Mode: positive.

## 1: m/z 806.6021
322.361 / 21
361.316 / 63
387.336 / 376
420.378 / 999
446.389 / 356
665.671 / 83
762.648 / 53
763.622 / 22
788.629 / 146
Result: The ion is C47H85NO7P+. A better scan would help confirm this. RT 61.5 min.

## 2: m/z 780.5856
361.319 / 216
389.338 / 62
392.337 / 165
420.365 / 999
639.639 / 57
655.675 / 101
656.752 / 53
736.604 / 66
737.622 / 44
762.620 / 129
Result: Tentative composition C45H83NO7P+. A better scan would help confirm this. RT 61.6 min.

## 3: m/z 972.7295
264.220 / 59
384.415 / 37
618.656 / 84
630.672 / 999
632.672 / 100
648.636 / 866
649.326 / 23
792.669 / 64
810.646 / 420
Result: The ion is C54H102NO13+. A better scan would help confirm this. RT 61.7 min.

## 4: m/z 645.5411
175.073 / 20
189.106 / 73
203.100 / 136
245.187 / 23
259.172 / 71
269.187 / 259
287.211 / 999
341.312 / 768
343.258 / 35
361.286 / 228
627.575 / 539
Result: Tentative composition C41H73O5+. Much of the strong signal is not assigned to this ion. RT 61.8 min.

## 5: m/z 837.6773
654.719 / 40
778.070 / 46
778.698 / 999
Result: The ion is C47H95N2NaO6P+. A better scan would help confirm this. RT 61.8 min.

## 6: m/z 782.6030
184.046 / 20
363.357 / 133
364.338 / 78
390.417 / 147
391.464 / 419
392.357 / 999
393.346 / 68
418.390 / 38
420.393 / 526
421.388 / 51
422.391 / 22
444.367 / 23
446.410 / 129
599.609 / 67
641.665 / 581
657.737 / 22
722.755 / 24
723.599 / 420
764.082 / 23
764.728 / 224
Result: Tentative composition C45H85NO7P+. A better scan would help confirm this. RT 61.9 min.

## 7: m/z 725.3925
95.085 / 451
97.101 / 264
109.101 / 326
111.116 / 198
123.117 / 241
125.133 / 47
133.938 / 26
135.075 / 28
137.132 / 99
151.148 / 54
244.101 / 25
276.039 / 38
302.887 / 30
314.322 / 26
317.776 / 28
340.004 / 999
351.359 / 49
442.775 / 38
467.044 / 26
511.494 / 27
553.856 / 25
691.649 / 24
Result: Fragments with one fitting formula: 151.148 C11H19+, 137.132 C10H17+, 123.117 C9H15+, 111.116 C8H15+, 109.101 C8H13+, 97.101 C7H13+, 95.085 C7H11+. RT 62.3 min.

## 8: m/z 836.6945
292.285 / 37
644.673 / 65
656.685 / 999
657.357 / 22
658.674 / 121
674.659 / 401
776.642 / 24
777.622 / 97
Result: The ion is C50H94NO8+. A better scan would help confirm this. RT 62.7 min.

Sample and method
Sample origin: Homo sapiens
Instrument: LTQ Orbitrap Velos
Sample: material: Calu-3 2B4 cells; method: lipidomics, positive mode; treatment: MERS-CoV expressing RFP infection; time: 12 hours
Study: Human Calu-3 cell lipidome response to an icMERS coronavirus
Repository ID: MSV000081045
